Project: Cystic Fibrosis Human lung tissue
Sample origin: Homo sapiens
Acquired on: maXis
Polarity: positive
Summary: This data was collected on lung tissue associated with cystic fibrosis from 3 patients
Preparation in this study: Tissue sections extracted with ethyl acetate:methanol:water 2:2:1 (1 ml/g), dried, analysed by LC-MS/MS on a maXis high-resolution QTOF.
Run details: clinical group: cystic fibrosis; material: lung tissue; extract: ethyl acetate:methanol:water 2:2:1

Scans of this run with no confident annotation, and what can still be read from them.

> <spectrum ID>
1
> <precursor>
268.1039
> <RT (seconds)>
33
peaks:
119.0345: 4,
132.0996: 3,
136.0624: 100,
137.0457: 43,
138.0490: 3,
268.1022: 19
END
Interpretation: [M+H]+ of C10H13N5O4, probably Adenosine, Nc1ncnc2c1ncn2C1OC(CO)C(O)C1O. Class: Purine nucleosides.
Structure candidates for C10H13N5O4 [M+H]+, most likely first: Adenosine, Nc1ncnc2c1ncn2C1OC(CO)C(O)C1O: 0.83; something else: 0.17
Annotated peaks: 136.0624 C5H6N5+ protonated adenine; 137.0457 C5H5N4O+; 268.1022 C10H14N5O4+ (precursor)

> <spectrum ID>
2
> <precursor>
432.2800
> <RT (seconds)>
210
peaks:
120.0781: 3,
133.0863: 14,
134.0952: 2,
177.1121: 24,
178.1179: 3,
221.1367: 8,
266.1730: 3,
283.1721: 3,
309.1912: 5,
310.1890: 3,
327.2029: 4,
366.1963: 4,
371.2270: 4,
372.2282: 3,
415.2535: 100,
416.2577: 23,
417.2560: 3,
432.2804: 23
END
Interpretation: [M+NH4]+ of C18H38O10, probably Nonaethylene glycol, OCCOCCOCCOCCOCCOCCOCCOCCOCCO. Class: Organooxygen compounds.
Structure candidates for C18H38O10 [M+NH4]+, most likely first: Nonaethylene glycol, OCCOCCOCCOCCOCCOCCOCCOCCOCCO: 0.84; something else: 0.16
Annotated peaks: 133.0863 C6H13O3+ from *CCOCCOCCO; 177.1121 C8H17O4+ from *CCOCCOCCOCCO; 371.2270 C16H35O9+ from *OCCOCCOCCOCCOCCOCCOCCOCCO; 415.2535 C18H39O10+; 432.2804 C18H42NO10+ (precursor)

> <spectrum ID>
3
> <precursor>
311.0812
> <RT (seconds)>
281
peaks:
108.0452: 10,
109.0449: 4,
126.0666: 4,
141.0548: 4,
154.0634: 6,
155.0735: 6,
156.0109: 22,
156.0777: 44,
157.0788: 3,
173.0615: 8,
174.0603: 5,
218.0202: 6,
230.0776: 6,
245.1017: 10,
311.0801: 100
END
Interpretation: [M+H]+ of C12H14N4O4S, probably Sulfadimethoxine, COc1cc(NS(=O)(=O)c2ccc(N)cc2)nc(OC)n1.
Structure candidates for C12H14N4O4S [M+H]+, most likely first: Sulfadimethoxine, COc1cc(NS(=O)(=O)c2ccc(N)cc2)nc(OC)n1: 0.77; sulphamoprine, COc1cc(OC)nc(NS(=O)(=O)c2ccc(N)cc2)n1: 0.09; Sulfadoxine, COc1ncnc(NS(=O)(=O)c2ccc(N)cc2)c1OC: 0.05; something else: 0.09
Annotated peaks: 108.0452 C6H6NO+; 126.0666 C5H8N3O+; 141.0548 C7H9O3+; 155.0735 C11H9N+•; 156.0109 C6H6NO2S+ from *S(=O)(=O)c1ccc(N)cc1; 156.0777 C6H10N3O2+ from *Nc1cc(OC)nc(OC)n1; 245.1017 C12H13N4O2+; 311.0801 C12H15N4O4S+ (precursor)

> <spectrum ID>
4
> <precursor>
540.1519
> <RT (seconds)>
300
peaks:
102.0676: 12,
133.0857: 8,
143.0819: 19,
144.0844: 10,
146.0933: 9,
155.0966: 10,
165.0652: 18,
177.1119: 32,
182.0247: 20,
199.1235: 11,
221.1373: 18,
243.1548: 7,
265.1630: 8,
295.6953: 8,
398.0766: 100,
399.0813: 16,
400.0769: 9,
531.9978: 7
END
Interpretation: [M+Na]+ of C23H27N5O7S; probably piperacillin, CCN1CCN(C(=O)NC(C(=O)NC2C(=O)N3C2SC(C)(C)C3C(=O)O)c2ccccc2)C(=O)C1=O or a near isomer.
Structure candidates for C23H27N5O7S [M+Na]+, most likely first: piperacillin, CCN1CCN(C(=O)NC(C(=O)NC2C(=O)N3C2SC(C)(C)C3C(=O)O)c2ccccc2)C(=O)C1=O: 0.82; something else: 0.18
Annotated peaks: 133.0857 C6H13O3+; 143.0819 C6H11N2O2+; 144.0844 C7H14NS+; 165.0652 C8H9N2O2+

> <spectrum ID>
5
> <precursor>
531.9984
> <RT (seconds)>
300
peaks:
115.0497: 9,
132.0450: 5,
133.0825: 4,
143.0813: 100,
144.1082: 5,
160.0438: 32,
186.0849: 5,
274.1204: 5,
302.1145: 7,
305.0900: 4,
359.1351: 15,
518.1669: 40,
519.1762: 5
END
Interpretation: Fragments with one fitting formula: 143.0813 C6H11N2O2+, 115.0497 C4H7N2O2+.

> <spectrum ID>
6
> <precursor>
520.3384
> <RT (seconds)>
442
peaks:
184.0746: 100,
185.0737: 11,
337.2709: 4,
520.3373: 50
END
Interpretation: Probably LPC 18:2, C26H50NO7P, as [M+H]+.

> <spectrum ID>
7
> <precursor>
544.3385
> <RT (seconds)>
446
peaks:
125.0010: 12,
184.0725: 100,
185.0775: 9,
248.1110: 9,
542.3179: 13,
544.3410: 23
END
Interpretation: Tentatively the lipid LPC 20:4 (C28H50NO7P, [M+H]+).

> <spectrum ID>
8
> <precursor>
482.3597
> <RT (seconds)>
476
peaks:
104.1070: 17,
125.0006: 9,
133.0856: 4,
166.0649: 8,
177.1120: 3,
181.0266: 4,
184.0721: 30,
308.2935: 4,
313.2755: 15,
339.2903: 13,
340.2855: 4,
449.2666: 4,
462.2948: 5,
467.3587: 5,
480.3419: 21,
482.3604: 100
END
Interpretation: Probably LPC O-16:0, C24H52NO6P, as [M+H]+.
Annotated peaks: 104.1070 C5H14NO+; 181.0266 C5H10O5P+; 313.2755 C19H37O3+; 339.2903 C21H39O3+; 482.3604 C24H53NO6P+ (precursor)
